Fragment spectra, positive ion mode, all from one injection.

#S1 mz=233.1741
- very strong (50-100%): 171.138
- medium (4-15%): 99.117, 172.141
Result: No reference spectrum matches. No formula scored well. By mass alone: 99.117 C7H15+. Retention time: 509 s.

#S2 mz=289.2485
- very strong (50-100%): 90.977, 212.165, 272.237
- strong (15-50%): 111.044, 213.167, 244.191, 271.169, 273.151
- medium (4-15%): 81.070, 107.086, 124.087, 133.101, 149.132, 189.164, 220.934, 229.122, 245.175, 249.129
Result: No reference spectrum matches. No formula scored well. By mass alone: 81.070 C6H9+. Retention time: 501 s.

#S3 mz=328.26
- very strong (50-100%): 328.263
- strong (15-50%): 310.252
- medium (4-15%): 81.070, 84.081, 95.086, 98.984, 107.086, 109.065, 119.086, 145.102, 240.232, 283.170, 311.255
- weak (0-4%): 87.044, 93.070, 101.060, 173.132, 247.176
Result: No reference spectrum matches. No formula scored well. By mass alone: 119.086 C9H11+, 107.086 C8H11+, 95.086 C7H11+, 93.070 C7H9+, 87.044 C4H7O2+, 84.081 C5H10N+, 81.070 C6H9+. Commonly read as 84.081 (lysine or pipecolate immonium), though other structures fit. Retention time: 509 s.

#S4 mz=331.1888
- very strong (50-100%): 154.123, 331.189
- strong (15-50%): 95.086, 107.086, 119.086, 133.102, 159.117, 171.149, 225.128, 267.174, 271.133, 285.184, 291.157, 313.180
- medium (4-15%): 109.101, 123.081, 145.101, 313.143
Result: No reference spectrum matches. No formula scored well. By mass alone: 159.117 C12H15+, 145.101 C11H13+, 133.102 C10H13+, 119.086 C9H11+, 109.101 C8H13+, 107.086 C8H11+, 95.086 C7H11+. Retention time: 505 s.

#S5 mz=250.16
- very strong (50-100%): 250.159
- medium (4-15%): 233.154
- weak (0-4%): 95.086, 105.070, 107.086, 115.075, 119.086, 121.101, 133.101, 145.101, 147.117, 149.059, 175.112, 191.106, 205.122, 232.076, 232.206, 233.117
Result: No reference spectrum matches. No formula scored well. By mass alone: 145.101 C11H13+, 119.086 C9H11+, 105.070 C8H9+. Retention time: 502 s.

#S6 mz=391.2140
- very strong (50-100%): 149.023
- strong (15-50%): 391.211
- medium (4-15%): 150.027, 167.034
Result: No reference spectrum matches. No formula scored well. Retention time: 506 s.

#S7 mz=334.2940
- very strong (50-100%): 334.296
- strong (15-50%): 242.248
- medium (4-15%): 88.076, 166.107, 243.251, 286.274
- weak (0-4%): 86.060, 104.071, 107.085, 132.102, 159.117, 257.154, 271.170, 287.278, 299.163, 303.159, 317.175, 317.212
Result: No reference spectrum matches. No formula scored well. By mass alone: 104.071 C4H10NO2+, 88.076 C4H10NO+, 86.060 C4H8NO+. Retention time: 525 s.

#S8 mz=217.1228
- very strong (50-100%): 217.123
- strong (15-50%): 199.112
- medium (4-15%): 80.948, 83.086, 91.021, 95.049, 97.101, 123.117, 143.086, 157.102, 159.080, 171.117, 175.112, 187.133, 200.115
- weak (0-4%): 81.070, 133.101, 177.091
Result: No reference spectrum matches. No formula scored well. By mass alone: 171.117 C13H15+, 157.102 C12H13+, 143.086 C11H11+, 133.101 C10H13+, 123.117 C9H15+, 97.101 C7H13+, 83.086 C6H11+, 81.070 C6H9+. Retention time: 508 s.

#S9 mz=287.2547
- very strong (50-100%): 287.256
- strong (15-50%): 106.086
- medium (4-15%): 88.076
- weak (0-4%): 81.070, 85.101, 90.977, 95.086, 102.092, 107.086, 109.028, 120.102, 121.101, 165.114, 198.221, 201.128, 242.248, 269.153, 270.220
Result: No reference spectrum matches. No formula scored well. By mass alone: 85.101 C6H13+, 81.070 C6H9+. Retention time: 521 s.

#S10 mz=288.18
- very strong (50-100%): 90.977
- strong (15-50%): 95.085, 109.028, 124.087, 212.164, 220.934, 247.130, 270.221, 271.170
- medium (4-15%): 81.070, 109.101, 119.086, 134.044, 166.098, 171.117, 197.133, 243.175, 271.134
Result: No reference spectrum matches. No formula scored well. By mass alone: 171.117 C13H15+, 119.086 C9H11+, 109.101 C8H13+, 95.085 C7H11+, 81.070 C6H9+. Retention time: 501 s.

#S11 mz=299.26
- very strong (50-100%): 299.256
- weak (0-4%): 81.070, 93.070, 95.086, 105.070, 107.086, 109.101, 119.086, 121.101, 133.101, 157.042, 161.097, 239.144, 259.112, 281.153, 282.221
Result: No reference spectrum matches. No formula scored well. By mass alone: 109.101 C8H13+, 95.086 C7H11+, 93.070 C7H9+, 81.070 C6H9+. Retention time: 523 s.

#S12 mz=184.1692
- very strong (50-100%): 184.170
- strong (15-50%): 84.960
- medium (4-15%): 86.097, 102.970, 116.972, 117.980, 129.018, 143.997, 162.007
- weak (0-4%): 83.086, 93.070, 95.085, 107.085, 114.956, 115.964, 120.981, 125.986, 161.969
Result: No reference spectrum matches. No formula scored well. By mass alone: 95.085 C7H11+, 86.097 C5H12N+, 83.086 C6H11+. Retention time: 513 s.

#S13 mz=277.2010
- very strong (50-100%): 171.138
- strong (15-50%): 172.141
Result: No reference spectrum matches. No formula scored well. Retention time: 516 s.

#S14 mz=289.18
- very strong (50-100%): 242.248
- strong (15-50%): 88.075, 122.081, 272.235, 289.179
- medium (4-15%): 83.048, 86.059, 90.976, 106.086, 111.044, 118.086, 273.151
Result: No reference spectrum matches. No formula scored well. By mass alone: 88.075 C4H10NO+. Retention time: 524 s.

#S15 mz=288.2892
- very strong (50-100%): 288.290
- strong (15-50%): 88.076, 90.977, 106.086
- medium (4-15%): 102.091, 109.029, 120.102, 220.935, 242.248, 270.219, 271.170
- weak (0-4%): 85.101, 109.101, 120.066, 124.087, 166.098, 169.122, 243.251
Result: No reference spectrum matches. No formula scored well. By mass alone: 120.102 C5H14NO2+, 106.086 C4H12NO2+, 88.076 C4H10NO+, 85.101 C6H13+. Retention time: 522 s.

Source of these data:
Source given for the study: environmental samples
Acquired on: Q Exactive
Preparation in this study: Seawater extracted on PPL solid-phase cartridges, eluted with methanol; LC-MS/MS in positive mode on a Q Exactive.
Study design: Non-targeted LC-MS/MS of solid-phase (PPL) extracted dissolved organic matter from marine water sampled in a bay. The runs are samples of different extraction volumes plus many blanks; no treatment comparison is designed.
Extract: PPL solid-phase extraction
Method: positive mode
Material: seawater dissolved organic matter
Data set: Marine DOM Hawaii K-Bay Survey
